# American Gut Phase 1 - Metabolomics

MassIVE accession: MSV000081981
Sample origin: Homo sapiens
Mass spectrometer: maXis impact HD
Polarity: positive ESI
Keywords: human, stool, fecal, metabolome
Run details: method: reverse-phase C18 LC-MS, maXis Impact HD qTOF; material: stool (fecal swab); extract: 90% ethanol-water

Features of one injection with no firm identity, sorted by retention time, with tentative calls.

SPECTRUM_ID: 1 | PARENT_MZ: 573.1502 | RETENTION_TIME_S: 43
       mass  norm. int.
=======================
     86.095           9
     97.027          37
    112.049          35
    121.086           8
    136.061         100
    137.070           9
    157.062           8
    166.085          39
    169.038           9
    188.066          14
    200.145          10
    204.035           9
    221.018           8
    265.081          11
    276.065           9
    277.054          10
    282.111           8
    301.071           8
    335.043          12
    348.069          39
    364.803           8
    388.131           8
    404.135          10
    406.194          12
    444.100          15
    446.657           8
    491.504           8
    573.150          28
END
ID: By mass alone: 121.086 C5H13O3+, 112.049 C4H6N3O+, 86.095 C5H12N+.

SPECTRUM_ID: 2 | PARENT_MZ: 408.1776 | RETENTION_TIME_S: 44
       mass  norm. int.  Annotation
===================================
    102.058           5
    112.053           4
    120.079          73   C8H10N+
    127.050          19 C5H7N2O2+
    166.085         100 C9H12NO2+
    167.087          12
    195.075           3
    244.079           3
    271.125           3
    307.125           3
END
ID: C19H26N3O7+; most likely C19H25N3O7 as [M+H]+. No structure assigned.

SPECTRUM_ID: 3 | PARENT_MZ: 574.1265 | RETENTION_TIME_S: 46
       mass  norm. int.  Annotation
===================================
     97.029           7
    117.935           8
    136.060         100
    137.066           6
    142.070           8
    152.055           9
    166.084           6
    189.123           6 C8H17N2O3+
    213.092           6
    220.082           6
    227.062          14
    228.030           6
    238.221           6
    242.072           7
    243.082           8
    266.906           7
    298.101           6
    330.160           6
    332.096           7
    334.143           8
    358.155           6
    378.106           7
    431.069           7
    460.384           7
    496.520           6
    523.147           6
    572.327           7
    574.124          52 C19H25N7O12P+ (precursor)
END
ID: C19H25N7O12P+; most likely C19H24N7O12P as [M+H]+. No structure assigned.
Ranked candidates for C19H24N7O12P [M+H]+: Nc1ncnc2c1ncn2C1OC(CO)C(OP(=O)(O)OCC2OC(n3ccc(=O)[nH]c3=O)C(O)C2O)C1O: 32% | Uridylyladenosine, Nc1ncnc2c1ncn2C1OC(COP(=O)(O)OC2C(CO)OC(n3ccc(=O)[nH]c3=O)C2O)C(O)C1O: 8% | Nc1ncnc2c1ncn2C1OC(CC(OP(=O)(O)O)C2OC(n3ccc(=O)[nH]c3=O)C(O)C2O)C(O)C1O: 4% | Nc1ncnc2c1ncn2C1OC(CC2(CO)OC(n3ccc(=O)[nH]c3=O)C(O)C2OP(=O)(O)O)C(O)C1O: 3% | Nc1ncnc2c1ncn2C1OC(COP(=O)(O)OC2C(O)C(CO)OC2n2ccc(O)nc2=O)C(O)C1O: 3% | other: 50%
